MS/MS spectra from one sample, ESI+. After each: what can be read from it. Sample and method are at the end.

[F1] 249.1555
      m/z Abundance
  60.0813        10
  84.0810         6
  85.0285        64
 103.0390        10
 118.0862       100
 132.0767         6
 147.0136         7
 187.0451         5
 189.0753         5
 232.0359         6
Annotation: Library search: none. Ranked ion formulas (unconfirmed): C9H21N4O4+ (59% of fragment height). By mass alone: 118.0862 C5H12NO2+, 85.0285 C4H5O2+, 84.0810 C5H10N+, 60.0813 C3H10N+. Retention time: 0.3 min.

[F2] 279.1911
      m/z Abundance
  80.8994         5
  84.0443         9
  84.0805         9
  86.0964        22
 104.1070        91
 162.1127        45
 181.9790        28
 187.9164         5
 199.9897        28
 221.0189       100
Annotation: Ion formula C12H27N2O5+; adduct and structure open. Another ion of the same compound would help confirm this. Estimated probability 0.95. Retention time: 0.3 min.
Peaks: m/z 84.0443 C4H6NO+; m/z 84.0805 C5H10N+; m/z 86.0964 C5H12N+; m/z 104.1070 C5H14NO+; m/z 162.1127 C7H16NO3+

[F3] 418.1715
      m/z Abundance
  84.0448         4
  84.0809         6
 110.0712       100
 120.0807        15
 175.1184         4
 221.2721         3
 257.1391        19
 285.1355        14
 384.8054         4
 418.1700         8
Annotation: Likely NC(Cc1cnc[nH]1)C(=O)NC(Cc1ccccc1)C(=O)NC(CC(=O)O)C(=O)O or a close isomer (C19H23N5O6, [M+H]+). Class: Polypeptides. Estimated probability 0.72. Retention time: 0.4 min.
Chance of each structure for C19H23N5O6 [M+H]+: NC(Cc1cnc[nH]1)C(=O)NC(Cc1ccccc1)C(=O)NC(CC(=O)O)C(=O)O, p=72%; something else, p=28%
Peaks: m/z 84.0809 C5H10N+; m/z 110.0712 C5H8N3+; m/z 120.0807 C8H10N+; m/z 175.1184 C6H15N4O2+; m/z 418.1700 C19H24N5O6+ (precursor)

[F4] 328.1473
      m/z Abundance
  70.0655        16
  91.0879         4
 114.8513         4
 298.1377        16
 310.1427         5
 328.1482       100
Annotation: Tentative composition C12H23N3NaO6+. Another ion of the same compound would help confirm this. Estimated probability 0.58. Retention time: 0.4 min.
Peaks: m/z 70.0655 C4H8N+; m/z 298.1377 C11H21N3NaO5+ (loss of CH2O); m/z 328.1482 C12H23N3NaO6+ (precursor)

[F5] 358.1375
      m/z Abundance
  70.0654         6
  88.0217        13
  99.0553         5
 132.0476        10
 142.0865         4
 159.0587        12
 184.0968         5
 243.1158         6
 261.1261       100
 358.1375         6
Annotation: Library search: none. Ranked ion formulas (unconfirmed): C19H21FN3OS+ (74% of fragment height). By mass alone: 99.0553 C4H7N2O+, 70.0654 C4H8N+. Retention time: 0.5 min.

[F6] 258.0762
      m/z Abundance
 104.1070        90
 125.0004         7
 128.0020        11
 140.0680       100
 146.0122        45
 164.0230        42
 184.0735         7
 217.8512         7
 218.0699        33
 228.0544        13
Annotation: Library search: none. No confident formula. By mass alone: 104.1070 C5H14NO+. Retention time: 0.6 min.

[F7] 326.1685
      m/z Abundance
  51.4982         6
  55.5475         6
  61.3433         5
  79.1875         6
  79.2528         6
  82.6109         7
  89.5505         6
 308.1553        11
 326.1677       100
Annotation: Ion formula C13H25N3NaO5+; adduct and structure open. Another ion of the same compound would help confirm this. Retention time: 0.6 min.

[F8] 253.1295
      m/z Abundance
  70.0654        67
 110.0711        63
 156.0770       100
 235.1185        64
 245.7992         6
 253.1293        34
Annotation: Likely Pro-His, O=C(O)C(Cc1cnc[nH]1)NC(=O)C1CCCN1 or a close isomer (C11H16N4O3, [M+H]+). Class: Carboxylic acids and derivatives. Estimated probability 0.77. Retention time: 0.6 min.
Chance of each structure for C11H16N4O3 [M+H]+: Pro-His, O=C(O)C(Cc1cnc[nH]1)NC(=O)C1CCCN1, p=77%; something else, p=23%
Peaks: m/z 70.0654 C4H8N+; m/z 110.0711 C5H8N3+; m/z 156.0770 C6H10N3O2+ (loss of C5H7NO); m/z 235.1185 C11H15N4O2+ (loss of H2O); m/z 253.1293 C11H17N4O3+ (precursor)

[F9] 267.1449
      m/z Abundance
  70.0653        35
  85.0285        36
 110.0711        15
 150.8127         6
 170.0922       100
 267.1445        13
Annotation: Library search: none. Ranked ion formulas (unconfirmed): C12H19N4O3+ (91% of fragment height). If right, neutral C12H18N4O3, [M+H]+. Assuming C12H19N4O3+: fragment formulas: 170.0922 C7H12N3O2+, 110.0711 C5H8N3+, 85.0285 C4H5O2+, 70.0653 C4H8N+. Retention time: 2.1 min.

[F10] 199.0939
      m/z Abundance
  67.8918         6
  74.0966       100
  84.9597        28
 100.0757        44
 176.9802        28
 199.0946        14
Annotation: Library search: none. No confident formula. Retention time: 2.5 min.

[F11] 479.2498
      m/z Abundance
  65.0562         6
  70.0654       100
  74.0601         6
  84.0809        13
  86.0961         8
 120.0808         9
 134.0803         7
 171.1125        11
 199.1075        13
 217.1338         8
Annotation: Tentative composition C23H35N4O7+. The call may need more than this one scan. Estimated probability 0.52. Retention time: 2.6 min.
Peaks: m/z 70.0654 C4H8N+; m/z 74.0601 C3H8NO+; m/z 84.0809 C5H10N+; m/z 86.0961 C5H12N+; m/z 120.0808 C8H10N+; m/z 134.0803 C5H12NO3+; m/z 171.1125 C8H15N2O2+; m/z 199.1075 C9H15N2O3+; m/z 217.1338 C13H17N2O+

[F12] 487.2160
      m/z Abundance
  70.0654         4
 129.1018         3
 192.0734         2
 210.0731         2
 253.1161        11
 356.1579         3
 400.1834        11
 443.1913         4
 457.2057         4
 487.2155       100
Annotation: Tentative composition C22H32N4NaO7+. Estimated probability 0.76. Retention time: 2.7 min.
Peaks: m/z 70.0654 C4H8N+; m/z 129.1018 C6H13N2O+; m/z 192.0734 C7H11N3NaO2+; m/z 210.0731 C8H13NNaO4+; m/z 253.1161 C10H18N2NaO4+; m/z 356.1579 C17H23N3NaO4+; m/z 400.1834 C19H27N3NaO5+ (loss of C3H5NO2); m/z 457.2057 C21H30N4NaO6+ (loss of CH2O); m/z 487.2155 C22H32N4NaO7+ (precursor)

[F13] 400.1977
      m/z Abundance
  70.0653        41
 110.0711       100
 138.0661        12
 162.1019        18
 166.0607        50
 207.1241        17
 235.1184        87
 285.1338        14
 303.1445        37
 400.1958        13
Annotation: Likely O=C(O)C(Cc1ccccc1)NC(=O)C(Cc1cnc[nH]1)NC(=O)C1CCCN1 or a close isomer (C20H25N5O4, [M+H]+). Estimated probability 0.79. Retention time: 3.0 min.
Chance of each structure for C20H25N5O4 [M+H]+: O=C(O)C(Cc1ccccc1)NC(=O)C(Cc1cnc[nH]1)NC(=O)C1CCCN1, p=79%; something else, p=21%
Peaks: m/z 70.0653 C4H8N+; m/z 110.0711 C5H8N3+; m/z 138.0661 C6H8N3O+; m/z 162.1019 C9H12N3+; m/z 166.0607 C7H8N3O2+; m/z 207.1241 C10H15N4O+; m/z 235.1184 C11H15N4O2+; m/z 285.1338 C15H17N4O2+; m/z 303.1445 C15H19N4O3+ (loss of C5H7NO); m/z 400.1958 C20H26N5O4+ (precursor)

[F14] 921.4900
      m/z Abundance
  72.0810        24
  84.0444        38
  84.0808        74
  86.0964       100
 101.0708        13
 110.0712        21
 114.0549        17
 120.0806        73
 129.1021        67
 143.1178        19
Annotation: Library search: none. No confident formula. By mass alone: 143.1178 C7H15N2O+, 129.1021 C6H13N2O+, 120.0806 C8H10N+, 114.0549 C5H8NO2+, 110.0712 C5H8N3+, 101.0708 C4H9N2O+, 86.0964 C5H12N+, 84.0808 C5H10N+, 84.0444 C4H6NO+, 72.0810 C4H10N+. Retention time: 4.2 min.

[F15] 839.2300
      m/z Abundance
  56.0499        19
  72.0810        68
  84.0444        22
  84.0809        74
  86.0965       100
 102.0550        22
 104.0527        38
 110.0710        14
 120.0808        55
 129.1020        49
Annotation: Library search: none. No confident formula. By mass alone: 129.1020 C6H13N2O+, 120.0808 C8H10N+, 110.0710 C5H8N3+, 102.0550 C4H8NO2+, 86.0965 C5H12N+, 84.0809 C5H10N+, 84.0444 C4H6NO+, 72.0810 C4H10N+, 56.0499 C3H6N+. Retention time: 4.3 min.

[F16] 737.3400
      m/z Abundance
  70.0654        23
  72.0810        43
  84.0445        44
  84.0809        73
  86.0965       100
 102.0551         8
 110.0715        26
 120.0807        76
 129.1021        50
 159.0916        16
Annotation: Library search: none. No confident formula. By mass alone: 159.0916 C10H11N2+, 129.1021 C6H13N2O+, 120.0807 C8H10N+, 110.0715 C5H8N3+, 102.0551 C4H8NO2+, 86.0965 C5H12N+, 84.0809 C5H10N+, 84.0445 C4H6NO+, 72.0810 C4H10N+, 70.0654 C4H8N+. Retention time: 4.3 min.

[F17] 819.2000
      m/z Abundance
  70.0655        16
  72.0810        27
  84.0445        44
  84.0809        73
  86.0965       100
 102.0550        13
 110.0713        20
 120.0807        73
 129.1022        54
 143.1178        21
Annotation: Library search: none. No confident formula. By mass alone: 143.1178 C7H15N2O+, 129.1022 C6H13N2O+, 120.0807 C8H10N+, 110.0713 C5H8N3+, 102.0550 C4H8NO2+, 86.0965 C5H12N+, 84.0809 C5H10N+, 84.0445 C4H6NO+, 72.0810 C4H10N+, 70.0655 C4H8N+. Retention time: 4.3 min.

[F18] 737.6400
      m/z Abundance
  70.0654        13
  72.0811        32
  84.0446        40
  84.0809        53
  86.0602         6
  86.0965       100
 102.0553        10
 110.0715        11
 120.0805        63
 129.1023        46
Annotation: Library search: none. No confident formula. By mass alone: 129.1023 C6H13N2O+, 120.0805 C8H10N+, 110.0715 C5H8N3+, 102.0553 C4H8NO2+, 86.0965 C5H12N+, 86.0602 C4H8NO+, 84.0809 C5H10N+, 84.0446 C4H6NO+, 72.0811 C4H10N+, 70.0654 C4H8N+. Retention time: 4.3 min.

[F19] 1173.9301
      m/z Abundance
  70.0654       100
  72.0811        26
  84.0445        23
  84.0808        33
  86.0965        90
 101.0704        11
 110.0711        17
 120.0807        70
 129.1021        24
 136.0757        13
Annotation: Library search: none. No confident formula. By mass alone: 136.0757 C8H10NO+, 129.1021 C6H13N2O+, 120.0807 C8H10N+, 110.0711 C5H8N3+, 101.0704 C4H9N2O+, 86.0965 C5H12N+, 84.0808 C5H10N+, 84.0445 C4H6NO+, 72.0811 C4H10N+, 70.0654 C4H8N+. Retention time: 4.6 min.

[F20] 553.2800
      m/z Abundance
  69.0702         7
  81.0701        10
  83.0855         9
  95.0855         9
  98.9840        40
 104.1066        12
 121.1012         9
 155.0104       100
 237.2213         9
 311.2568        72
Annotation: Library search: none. No confident formula. By mass alone: 121.1012 C9H13+, 104.1066 C5H14NO+, 95.0855 C7H11+, 83.0855 C6H11+, 81.0701 C6H9+, 69.0702 C5H9+. Retention time: 5.6 min.

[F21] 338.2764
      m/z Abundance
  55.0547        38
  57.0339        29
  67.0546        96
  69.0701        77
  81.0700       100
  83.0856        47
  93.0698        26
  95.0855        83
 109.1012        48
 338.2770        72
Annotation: A weak lead: MG 18:2, C21H38O4, [M+H-H2O]+. The selected precursor is its M+1 isotope peak. Estimated probability 0.62. Retention time: 5.7 min.

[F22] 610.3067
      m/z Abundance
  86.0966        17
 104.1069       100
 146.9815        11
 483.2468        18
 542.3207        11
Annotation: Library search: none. No confident formula. By mass alone: 104.1069 C5H14NO+, 86.0966 C5H12N+. Retention time: 6.0 min.

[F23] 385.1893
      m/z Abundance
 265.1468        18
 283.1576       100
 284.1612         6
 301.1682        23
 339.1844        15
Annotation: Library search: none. Ranked ion formulas (unconfirmed): C17H29N4O4S+ (100% of fragment height). Losses from the precursor: CH2O2 to 339.1844. Retention time: 6.5 min.

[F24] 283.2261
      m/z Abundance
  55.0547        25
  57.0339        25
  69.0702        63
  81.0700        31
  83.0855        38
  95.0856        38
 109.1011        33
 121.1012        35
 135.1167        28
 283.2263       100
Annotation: A weak lead: MG 14:1, C17H32O4, [M+H-H2O]+. Estimated probability 0.55. Retention time: 6.5 min.
Peaks: m/z 55.0547 C4H7+; m/z 57.0339 C3H5O+; m/z 69.0702 C5H9+; m/z 81.0700 C6H9+; m/z 83.0855 C6H11+; m/z 95.0856 C7H11+; m/z 109.1011 C8H13+; m/z 121.1012 C9H13+; m/z 135.1167 C10H15+; m/z 283.2263 C17H31O3+ (precursor)

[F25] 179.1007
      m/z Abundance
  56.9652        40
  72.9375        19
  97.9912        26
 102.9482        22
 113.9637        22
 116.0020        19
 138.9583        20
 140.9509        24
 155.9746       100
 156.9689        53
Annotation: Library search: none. No confident formula. Retention time: 6.5 min.

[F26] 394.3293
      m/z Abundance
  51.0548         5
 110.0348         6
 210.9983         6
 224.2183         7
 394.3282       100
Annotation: Tentative composition C22H45NNaO3+. Another ion of the same compound would help confirm this. Retention time: 6.6 min.

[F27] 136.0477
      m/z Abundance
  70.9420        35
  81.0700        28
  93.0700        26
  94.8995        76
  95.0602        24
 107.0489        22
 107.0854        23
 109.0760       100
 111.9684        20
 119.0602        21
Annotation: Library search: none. No confident formula. By mass alone: 81.0700 C6H9+. Retention time: 6.8 min.

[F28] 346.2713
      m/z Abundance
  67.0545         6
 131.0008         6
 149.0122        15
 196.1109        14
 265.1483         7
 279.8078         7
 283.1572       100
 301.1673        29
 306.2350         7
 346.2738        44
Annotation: Ion formula C20H37NNaO2+; adduct and structure open. Another ion of the same compound would help confirm this. Much of the strong signal is not assigned to this ion. Retention time: 7.0 min.

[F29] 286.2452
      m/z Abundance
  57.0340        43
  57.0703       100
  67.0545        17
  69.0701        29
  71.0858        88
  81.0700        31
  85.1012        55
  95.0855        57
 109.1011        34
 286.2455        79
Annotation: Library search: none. No confident formula. By mass alone: 85.1012 C6H13+, 81.0700 C6H9+, 71.0858 C5H11+, 69.0701 C5H9+, 67.0545 C5H7+, 57.0703 C4H9+, 57.0340 C3H5O+. Retention time: 7.0 min.

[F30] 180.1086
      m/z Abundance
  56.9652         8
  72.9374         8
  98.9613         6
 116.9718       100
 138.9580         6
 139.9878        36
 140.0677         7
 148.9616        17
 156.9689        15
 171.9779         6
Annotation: Reads as inorganic or metal-containing ion. Estimated probability 0.80. Retention time: 7.0 min.

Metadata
Species: Mus musculus
Mass spectrometer: Q Exactive
Preparation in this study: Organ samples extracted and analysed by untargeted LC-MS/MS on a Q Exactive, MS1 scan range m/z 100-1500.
Material: trachea
Sex: female
Title: ABX 3D Mouse Plates 22-28
